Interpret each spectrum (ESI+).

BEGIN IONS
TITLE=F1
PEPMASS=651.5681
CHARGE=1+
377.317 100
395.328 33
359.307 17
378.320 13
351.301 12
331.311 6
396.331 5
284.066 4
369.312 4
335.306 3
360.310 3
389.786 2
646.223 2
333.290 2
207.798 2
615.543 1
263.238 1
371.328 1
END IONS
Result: Formula candidates: C39H75N2O5+ (60% of fragment height). Elutes at 35.7 min.

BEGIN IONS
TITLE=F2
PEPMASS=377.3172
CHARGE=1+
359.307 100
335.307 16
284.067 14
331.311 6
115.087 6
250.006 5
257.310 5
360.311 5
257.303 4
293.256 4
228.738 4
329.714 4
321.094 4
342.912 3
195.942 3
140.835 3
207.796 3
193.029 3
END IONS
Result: Tentative composition C23H41N2O2+. This scan alone may not settle the call. Elutes at 35.5 min.

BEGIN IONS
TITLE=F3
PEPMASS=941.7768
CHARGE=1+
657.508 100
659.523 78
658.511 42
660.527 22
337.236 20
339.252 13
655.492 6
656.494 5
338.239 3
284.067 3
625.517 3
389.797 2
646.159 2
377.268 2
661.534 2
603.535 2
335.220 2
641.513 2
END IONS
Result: Tentative composition C57H106NaO8+. Elutes at 32.4 min.

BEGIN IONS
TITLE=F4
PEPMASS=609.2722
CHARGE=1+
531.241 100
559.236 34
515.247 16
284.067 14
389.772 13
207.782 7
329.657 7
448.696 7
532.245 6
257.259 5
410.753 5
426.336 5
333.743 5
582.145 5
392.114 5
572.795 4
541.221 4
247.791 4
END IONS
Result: Tentative composition C34H41O10+. Elutes at 33.6 min.
Possible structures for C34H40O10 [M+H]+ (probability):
0.29 Scortechinone R, C=C(C)C(O)Cc1c(O)c2c(c3c1OC(C)C3(C)C)OC13C(=CC4(OC)CC1C(C)(C)OC3(CC=C(C)C(=O)O)C4=O)C2=O
0.04 Scortechinone X, COC1Cc2c(oc3c(CC=C(C)C)c4c(c(O)c3c2=O)C(C)(C)C(C)O4)C2=C1C(CC=C(C)C(=O)O)(C(=O)O)OC2(C)C
0.67 none of these

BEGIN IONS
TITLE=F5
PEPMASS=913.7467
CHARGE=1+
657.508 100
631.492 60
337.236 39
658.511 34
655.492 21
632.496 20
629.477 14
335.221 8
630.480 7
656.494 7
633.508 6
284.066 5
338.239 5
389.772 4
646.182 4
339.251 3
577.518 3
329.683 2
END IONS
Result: Tentative composition C55H102NaO8+. Elutes at 32.3 min.

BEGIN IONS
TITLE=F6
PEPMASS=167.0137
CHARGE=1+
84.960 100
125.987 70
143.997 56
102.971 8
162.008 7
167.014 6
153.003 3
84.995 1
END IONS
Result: Likely inorganic or metal-containing ion. Elutes at 37.9 min.

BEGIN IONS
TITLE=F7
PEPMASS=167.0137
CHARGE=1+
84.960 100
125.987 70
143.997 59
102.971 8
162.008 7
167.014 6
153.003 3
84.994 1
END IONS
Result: Likely inorganic or metal-containing ion. Elutes at 38.0 min.

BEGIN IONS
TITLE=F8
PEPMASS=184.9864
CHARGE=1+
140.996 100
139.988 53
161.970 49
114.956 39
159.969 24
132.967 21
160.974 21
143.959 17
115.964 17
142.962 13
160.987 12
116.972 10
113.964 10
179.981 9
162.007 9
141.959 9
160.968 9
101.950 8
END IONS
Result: Likely inorganic or metal-containing ion. Elutes at 38.3 min.

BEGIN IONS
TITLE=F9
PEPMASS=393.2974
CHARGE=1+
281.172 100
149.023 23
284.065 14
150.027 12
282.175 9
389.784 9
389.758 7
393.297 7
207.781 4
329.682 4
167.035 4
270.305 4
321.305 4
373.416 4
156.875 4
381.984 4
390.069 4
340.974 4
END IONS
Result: Tentative composition C22H42NaO4+. Another ion of the same compound would help confirm this. Elutes at 34.5 min.

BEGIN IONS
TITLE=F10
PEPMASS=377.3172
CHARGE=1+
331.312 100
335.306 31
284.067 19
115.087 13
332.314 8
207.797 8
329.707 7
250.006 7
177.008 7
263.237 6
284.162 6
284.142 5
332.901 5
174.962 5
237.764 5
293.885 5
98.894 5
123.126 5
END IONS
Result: Tentative composition C23H41N2O2+. Elutes at 35.7 min.

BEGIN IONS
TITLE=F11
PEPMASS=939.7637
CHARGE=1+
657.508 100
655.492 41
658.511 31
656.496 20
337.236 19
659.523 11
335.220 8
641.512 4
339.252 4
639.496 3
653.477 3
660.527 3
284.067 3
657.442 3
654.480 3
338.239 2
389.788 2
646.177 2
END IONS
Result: Tentative composition C57H104NaO8+. Elutes at 32.4 min.

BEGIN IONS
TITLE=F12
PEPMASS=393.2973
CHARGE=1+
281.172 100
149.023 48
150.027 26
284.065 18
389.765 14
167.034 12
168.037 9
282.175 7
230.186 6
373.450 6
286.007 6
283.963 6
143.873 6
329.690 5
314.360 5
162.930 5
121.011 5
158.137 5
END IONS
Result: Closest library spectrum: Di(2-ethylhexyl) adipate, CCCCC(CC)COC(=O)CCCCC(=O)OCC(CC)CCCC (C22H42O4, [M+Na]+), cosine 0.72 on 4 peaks; too weak to name it. Elutes at 34.5 min.

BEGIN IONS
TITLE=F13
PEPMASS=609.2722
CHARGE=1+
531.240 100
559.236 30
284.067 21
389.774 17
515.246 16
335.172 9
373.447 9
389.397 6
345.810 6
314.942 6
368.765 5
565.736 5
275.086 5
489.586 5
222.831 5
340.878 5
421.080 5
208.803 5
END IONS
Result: Formula candidates: C29H46NaO10S+ (51% of fragment height). Elutes at 32.9 min.

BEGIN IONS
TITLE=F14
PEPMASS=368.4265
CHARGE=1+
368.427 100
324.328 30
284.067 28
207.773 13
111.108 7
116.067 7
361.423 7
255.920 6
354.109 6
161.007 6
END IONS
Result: Tentative composition C25H54N+. Elutes at 30.9 min.

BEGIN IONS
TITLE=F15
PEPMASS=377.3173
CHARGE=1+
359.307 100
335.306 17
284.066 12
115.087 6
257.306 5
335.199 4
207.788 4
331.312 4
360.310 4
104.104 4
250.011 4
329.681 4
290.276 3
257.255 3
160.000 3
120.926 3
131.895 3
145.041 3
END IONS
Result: Tentative composition C23H41N2O2+. This scan alone may not settle the call. Elutes at 35.6 min.

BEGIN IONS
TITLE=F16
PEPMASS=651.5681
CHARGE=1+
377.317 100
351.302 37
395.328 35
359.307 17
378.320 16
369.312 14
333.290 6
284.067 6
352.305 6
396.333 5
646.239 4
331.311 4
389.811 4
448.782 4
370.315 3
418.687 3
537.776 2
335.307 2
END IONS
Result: Formula candidates: C39H75N2O5+ (55% of fragment height). Elutes at 35.6 min.

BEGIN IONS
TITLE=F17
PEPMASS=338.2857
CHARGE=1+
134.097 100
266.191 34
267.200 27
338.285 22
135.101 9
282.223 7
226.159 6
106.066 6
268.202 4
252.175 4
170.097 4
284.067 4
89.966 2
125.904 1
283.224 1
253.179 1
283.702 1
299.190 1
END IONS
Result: Assigned ions: 282.223 C20H28N+, 266.191 C19H24N+, 226.159 C16H20N+, 134.097 C9H12N+. Likely CC(C)(C)CC(C)(C)c1ccc(Nc2ccc(C(C)(C)C)cc2)cc1 (C24H35N, [M+H]+). Class: Benzene and substituted derivatives. Elutes at 34.1 min.
Possible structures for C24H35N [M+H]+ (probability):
0.75 CC(C)(C)CC(C)(C)c1ccc(Nc2ccc(C(C)(C)C)cc2)cc1
0.25 none of these

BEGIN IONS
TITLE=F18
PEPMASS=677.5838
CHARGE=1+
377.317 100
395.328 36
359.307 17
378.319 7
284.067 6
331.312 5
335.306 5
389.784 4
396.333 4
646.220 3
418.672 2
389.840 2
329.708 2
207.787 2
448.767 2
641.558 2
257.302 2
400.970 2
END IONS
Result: Formula candidates: C41H77N2O5+ (55% of fragment height). Elutes at 35.5 min.

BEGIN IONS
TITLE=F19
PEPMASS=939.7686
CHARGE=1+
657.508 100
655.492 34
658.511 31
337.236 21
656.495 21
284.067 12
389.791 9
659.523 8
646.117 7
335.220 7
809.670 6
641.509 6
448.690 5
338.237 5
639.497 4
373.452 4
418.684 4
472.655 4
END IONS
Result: Tentative composition C57H104NaO8+. Elutes at 32.2 min.

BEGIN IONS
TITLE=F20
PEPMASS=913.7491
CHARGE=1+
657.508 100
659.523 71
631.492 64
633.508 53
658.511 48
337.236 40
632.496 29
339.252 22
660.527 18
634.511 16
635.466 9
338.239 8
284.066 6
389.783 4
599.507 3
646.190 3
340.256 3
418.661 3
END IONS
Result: Assigned ions: 659.523 C39H72NaO6+, 657.508 C39H70NaO6+, 339.252 C18H36NaO4+, 337.236 C18H34NaO4+. Tentative composition C55H102NaO8+. Elutes at 32.4 min.

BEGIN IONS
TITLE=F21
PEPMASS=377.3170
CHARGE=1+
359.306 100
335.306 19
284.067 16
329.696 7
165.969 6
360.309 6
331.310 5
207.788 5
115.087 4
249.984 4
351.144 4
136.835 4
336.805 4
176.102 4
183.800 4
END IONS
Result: Tentative composition C23H41N2O2+. This scan alone may not settle the call. Elutes at 35.4 min.

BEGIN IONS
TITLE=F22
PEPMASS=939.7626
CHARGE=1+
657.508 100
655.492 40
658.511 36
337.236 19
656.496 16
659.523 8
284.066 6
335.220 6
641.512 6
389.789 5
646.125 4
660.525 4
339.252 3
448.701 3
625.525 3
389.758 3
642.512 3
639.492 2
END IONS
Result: Fragment formulas: 655.492 C39H68NaO6+, 337.236 C18H34NaO4+. Tentative composition C57H104NaO8+. Elutes at 32.2 min.

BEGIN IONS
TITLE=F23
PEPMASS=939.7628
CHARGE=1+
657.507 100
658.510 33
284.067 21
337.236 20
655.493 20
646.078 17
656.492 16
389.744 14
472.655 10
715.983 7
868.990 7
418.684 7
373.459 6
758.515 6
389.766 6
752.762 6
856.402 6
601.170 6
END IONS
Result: Tentative composition C57H104NaO8+. Elutes at 32.1 min.

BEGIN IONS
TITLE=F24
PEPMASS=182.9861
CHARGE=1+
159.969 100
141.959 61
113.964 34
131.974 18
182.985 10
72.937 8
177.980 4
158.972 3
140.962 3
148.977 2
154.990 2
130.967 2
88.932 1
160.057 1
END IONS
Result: Likely inorganic or metal-containing ion. Elutes at 38.2 min.

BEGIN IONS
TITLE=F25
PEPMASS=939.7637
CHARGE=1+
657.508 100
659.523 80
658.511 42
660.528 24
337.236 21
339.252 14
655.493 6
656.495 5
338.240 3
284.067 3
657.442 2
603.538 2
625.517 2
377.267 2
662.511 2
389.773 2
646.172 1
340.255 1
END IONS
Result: Tentative composition C57H104NaO8+. Elutes at 32.4 min.

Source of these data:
Sample origin: Pseudomonas
Preparation in this study: Bacterial isolates cultured, extracted, and analysed by LC-MS on a Thermo Exactive mass spectrometer with Dionex UltiMate 3000 U-HPLC.
Strain: KRD205
Title: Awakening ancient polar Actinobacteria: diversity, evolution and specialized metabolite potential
